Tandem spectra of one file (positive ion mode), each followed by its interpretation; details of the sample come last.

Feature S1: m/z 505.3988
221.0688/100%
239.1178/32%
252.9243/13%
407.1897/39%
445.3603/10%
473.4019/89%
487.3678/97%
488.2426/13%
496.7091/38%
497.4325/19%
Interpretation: Ion formula probably C30H53N2O4+. A better scan would help confirm this. (p = 0.85). RT 1384 s.
Peak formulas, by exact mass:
- 239.1178: C15H15N2O+

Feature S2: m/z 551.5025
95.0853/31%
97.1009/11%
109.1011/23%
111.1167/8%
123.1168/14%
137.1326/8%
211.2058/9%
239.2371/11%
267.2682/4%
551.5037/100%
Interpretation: Ion formula C35H67O4+; adduct and structure open. (p = 1.00). RT 1388 s.
Peak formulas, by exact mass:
- 95.0853: C7H11+
- 97.1009: C7H13+
- 109.1011: C8H13+
- 111.1167: C8H15+
- 123.1168: C9H15+
- 137.1326: C10H17+
- 211.2058: C14H27O+
- 239.2371: C16H31O+
- 267.2682: C18H35O+
- 551.5037: C35H67O4+ (precursor)

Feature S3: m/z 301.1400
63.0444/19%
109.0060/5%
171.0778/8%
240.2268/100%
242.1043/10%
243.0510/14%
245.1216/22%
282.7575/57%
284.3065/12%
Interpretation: Ion formula C16H22NaO4+; adduct and structure open. Another ion of the same compound would help confirm this. RT 1394 s.

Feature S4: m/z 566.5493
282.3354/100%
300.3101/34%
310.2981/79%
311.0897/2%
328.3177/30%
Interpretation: Ion formula probably C36H72NO3+. A better scan would help confirm this. Some main peaks are unassigned, so the spectrum may be mixed. RT 1402 s.

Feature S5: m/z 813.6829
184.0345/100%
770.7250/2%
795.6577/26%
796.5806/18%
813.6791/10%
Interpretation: Ion formula probably C47H94N2O6P+. Some main peaks are unassigned, so the spectrum may be mixed. RT 1403 s.

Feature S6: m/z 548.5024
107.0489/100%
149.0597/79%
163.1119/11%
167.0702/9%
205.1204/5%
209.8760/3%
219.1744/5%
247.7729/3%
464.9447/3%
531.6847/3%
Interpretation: Likely Irganox 1076, CCCCCCCCCCCCCCCCCCOC(=O)CCc1cc(C(C)(C)C)c(O)c(C(C)(C)C)c1 or a close isomer (C35H62O3, [M+NH4]+). Likely class: Fatty Acyls. (p = 0.81). RT 1404 s.
Peak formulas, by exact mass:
- 107.0489: C7H7O+
- 149.0597: C9H9O2+
- 163.1119: C11H15O+
- 167.0702: C9H11O3+
- 219.1744: C15H23O+
Ranked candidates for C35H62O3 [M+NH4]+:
- 0.81 Irganox 1076, CCCCCCCCCCCCCCCCCCOC(=O)CCc1cc(C(C)(C)C)c(O)c(C(C)(C)C)c1
- 0.19 other

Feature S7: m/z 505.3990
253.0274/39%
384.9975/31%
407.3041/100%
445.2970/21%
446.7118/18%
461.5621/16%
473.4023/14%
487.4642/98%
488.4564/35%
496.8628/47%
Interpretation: Ion formula probably C30H53N2O4+. A better scan would help confirm this. RT 1408 s.

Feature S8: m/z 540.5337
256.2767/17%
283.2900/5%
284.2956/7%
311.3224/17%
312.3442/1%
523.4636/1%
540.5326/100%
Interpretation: Ion formula C34H70NO3+; adduct and structure open. A better scan would help confirm this. (p = 0.97). RT 1409 s.
Peak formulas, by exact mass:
- 284.2956: C18H38NO+
- 540.5326: C34H70NO3+ (precursor)

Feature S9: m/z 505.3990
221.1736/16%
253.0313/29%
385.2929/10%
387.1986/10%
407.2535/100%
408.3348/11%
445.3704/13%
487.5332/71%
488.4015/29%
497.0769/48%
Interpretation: Ion formula probably C30H53N2O4+. A better scan would help confirm this. Some main peaks are unassigned, so the spectrum may be mixed. RT 1417 s.

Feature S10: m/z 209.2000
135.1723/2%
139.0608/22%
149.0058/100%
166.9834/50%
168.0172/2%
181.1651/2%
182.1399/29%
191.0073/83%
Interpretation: Ion formula probably C13H25N2+. A better scan would help confirm this. Some main peaks are unassigned, so the spectrum may be mixed. RT 1423 s.

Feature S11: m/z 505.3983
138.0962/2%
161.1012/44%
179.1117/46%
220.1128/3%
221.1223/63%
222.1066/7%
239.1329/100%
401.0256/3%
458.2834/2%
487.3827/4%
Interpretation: Ion formula probably C30H53N2O4+. A better scan would help confirm this. (p = 0.78). RT 1426 s.

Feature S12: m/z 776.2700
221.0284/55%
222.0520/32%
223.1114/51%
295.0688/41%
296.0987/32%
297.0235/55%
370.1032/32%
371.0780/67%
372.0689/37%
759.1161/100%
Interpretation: Likely siloxane background ion. A better scan would help confirm this. (p = 0.93). RT 1432 s.

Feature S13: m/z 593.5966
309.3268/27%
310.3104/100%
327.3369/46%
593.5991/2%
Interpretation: Likely CCCCCCCCCCCCCCCCCC(=O)NCCNC(=O)CCCCCCCCCCCCCCCCC or a close isomer (C38H76N2O2, [M+H]+). Likely class: Fatty Acyls. (p = 0.75). RT 1432 s.
Peak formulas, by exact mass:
- 309.3268: C20H41N2+
- 310.3104: C20H40NO+
- 327.3369: C20H43N2O+
- 593.5991: C38H77N2O2+ (precursor)
Ranked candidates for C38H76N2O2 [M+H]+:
- 0.75 CCCCCCCCCCCCCCCCCC(=O)NCCNC(=O)CCCCCCCCCCCCCCCCC
- 0.25 other

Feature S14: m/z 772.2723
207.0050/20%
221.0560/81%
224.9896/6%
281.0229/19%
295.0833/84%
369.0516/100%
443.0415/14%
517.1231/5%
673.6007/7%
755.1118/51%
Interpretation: Likely siloxane background ion. A better scan would help confirm this. (p = 0.93). RT 1438 s.

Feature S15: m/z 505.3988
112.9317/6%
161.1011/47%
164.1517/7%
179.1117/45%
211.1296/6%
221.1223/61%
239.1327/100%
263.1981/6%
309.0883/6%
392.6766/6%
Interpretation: Ion formula probably C30H53N2O4+. A better scan would help confirm this. (p = 0.79). RT 1440 s.
Peak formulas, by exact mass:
- 263.1981: C12H27N2O4+

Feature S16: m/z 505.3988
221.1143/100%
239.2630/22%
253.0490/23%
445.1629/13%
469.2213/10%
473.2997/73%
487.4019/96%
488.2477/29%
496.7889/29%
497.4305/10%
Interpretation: Ion formula probably C30H53N2O4+. A better scan would help confirm this. Some main peaks are unassigned, so the spectrum may be mixed. RT 1441 s.

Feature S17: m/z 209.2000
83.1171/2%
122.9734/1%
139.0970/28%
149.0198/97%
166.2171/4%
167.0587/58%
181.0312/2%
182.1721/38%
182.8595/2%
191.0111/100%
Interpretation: Ion formula probably C13H25N2+. A better scan would help confirm this. Some main peaks are unassigned, so the spectrum may be mixed. RT 1445 s.

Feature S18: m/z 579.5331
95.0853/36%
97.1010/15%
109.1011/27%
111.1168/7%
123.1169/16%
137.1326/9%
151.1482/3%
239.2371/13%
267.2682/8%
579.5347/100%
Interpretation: Ion formula probably C37H71O4+. RT 1445 s.
Peak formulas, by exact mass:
- 95.0853: C7H11+
- 97.1010: C7H13+
- 109.1011: C8H13+
- 111.1168: C8H15+
- 123.1169: C9H15+
- 137.1326: C10H17+
- 151.1482: C11H19+
- 239.2371: C16H31O+
- 267.2682: C18H35O+
- 579.5347: C37H71O4+ (precursor)

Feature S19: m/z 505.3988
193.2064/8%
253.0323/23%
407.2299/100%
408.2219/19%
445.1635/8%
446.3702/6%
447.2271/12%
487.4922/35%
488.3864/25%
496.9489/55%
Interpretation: Ion formula probably C30H53N2O4+. A better scan would help confirm this. Some main peaks are unassigned, so the spectrum may be mixed. RT 1454 s.

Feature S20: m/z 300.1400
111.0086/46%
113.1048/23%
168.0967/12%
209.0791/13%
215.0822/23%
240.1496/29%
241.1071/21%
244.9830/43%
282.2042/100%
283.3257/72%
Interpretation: Precursor loses C5H8O4 to 168.0967. Low-mass fragments fit 111.0086 C5H3O3+. RT 1455 s.

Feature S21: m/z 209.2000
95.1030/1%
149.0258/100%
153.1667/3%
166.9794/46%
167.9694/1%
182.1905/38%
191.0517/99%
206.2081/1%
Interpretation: Ion formula probably C13H25N2+. A better scan would help confirm this. Some main peaks are unassigned, so the spectrum may be mixed. RT 1456 s.

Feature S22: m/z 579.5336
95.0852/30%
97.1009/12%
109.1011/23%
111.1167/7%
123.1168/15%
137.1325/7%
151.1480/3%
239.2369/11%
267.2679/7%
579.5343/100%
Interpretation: Ion formula probably C37H71O4+. RT 1457 s.
Peak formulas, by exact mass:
- 95.0852: C7H11+
- 97.1009: C7H13+
- 109.1011: C8H13+
- 111.1167: C8H15+
- 123.1168: C9H15+
- 137.1325: C10H17+
- 151.1480: C11H19+
- 239.2369: C16H31O+
- 267.2679: C18H35O+
- 579.5343: C37H71O4+ (precursor)

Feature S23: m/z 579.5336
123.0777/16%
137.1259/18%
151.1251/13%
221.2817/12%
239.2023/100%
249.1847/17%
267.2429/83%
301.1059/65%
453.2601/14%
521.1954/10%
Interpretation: Ion formula C37H71O4+; adduct and structure open. A better scan would help confirm this. RT 1458 s.

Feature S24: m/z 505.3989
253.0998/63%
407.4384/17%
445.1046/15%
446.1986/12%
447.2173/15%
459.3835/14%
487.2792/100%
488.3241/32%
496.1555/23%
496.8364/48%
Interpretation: Ion formula probably C30H53N2O4+. A better scan would help confirm this. RT 1464 s.

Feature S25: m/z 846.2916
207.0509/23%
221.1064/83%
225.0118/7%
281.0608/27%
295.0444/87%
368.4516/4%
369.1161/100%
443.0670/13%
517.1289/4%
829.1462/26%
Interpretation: Likely siloxane background ion. A better scan would help confirm this. (p = 0.93). RT 1466 s.

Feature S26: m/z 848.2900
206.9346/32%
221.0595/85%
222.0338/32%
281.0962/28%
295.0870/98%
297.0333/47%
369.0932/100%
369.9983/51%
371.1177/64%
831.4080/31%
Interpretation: Likely siloxane background ion. A better scan would help confirm this. (p = 0.93). RT 1476 s.

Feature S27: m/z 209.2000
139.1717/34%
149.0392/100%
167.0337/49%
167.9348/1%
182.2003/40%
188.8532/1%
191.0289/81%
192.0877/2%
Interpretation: Ion formula probably C13H25N2+. A better scan would help confirm this. Some main peaks are unassigned, so the spectrum may be mixed. RT 1481 s.

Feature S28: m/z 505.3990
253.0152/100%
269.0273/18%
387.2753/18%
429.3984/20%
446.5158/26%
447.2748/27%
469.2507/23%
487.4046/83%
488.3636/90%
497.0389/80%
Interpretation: Ion formula probably C30H53N2O4+. A better scan would help confirm this. RT 1488 s.

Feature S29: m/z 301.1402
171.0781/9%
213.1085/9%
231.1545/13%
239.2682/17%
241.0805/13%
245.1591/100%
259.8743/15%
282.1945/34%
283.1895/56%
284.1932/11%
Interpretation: Ion formula C16H22NaO4+; adduct and structure open. Another ion of the same compound would help confirm this. RT 1491 s.

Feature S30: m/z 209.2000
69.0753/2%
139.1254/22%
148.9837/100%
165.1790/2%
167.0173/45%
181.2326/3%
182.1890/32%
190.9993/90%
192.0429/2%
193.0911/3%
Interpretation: Ion formula C13H25N2+; adduct and structure open. A better scan would help confirm this. Some main peaks are unassigned, so the spectrum may be mixed. RT 1494 s.

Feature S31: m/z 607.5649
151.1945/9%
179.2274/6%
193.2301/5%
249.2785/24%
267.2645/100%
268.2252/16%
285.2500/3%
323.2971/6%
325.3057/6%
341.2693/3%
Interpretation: Ion formula probably C39H75O4+. A better scan would help confirm this. Some main peaks are unassigned, so the spectrum may be mixed. RT 1497 s.

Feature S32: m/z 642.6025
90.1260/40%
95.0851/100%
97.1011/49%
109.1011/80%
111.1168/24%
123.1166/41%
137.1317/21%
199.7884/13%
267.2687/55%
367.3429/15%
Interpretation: Ion C39H80NO5+, likely [M+NH4]+ of C39H76O5; structure open. Likely class: Glycerolipids. (p = 0.98). RT 1499 s.
Peak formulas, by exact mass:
- 95.0851: C7H11+
- 97.1011: C7H13+
- 109.1011: C8H13+
- 111.1168: C8H15+
- 123.1166: C9H15+
- 137.1317: C10H17+
- 267.2687: C18H35O+

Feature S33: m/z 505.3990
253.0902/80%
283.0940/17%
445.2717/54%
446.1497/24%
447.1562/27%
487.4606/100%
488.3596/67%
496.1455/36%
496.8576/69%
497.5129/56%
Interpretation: Ion formula probably C30H53N2O4+. A better scan would help confirm this. RT 1503 s.

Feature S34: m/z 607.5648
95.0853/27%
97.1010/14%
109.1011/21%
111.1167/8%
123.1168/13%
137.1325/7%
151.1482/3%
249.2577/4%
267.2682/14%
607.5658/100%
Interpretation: Ion formula C39H75O4+; adduct and structure open. (p = 1.00). RT 1503 s.
Peak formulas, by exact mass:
- 95.0853: C7H11+
- 97.1010: C7H13+
- 109.1011: C8H13+
- 111.1167: C8H15+
- 123.1168: C9H15+
- 137.1325: C10H17+
- 151.1482: C11H19+
- 249.2577: C18H33+
- 267.2682: C18H35O+
- 607.5658: C39H75O4+ (precursor)

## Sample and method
MS platform: LTQ Velos ETD
Run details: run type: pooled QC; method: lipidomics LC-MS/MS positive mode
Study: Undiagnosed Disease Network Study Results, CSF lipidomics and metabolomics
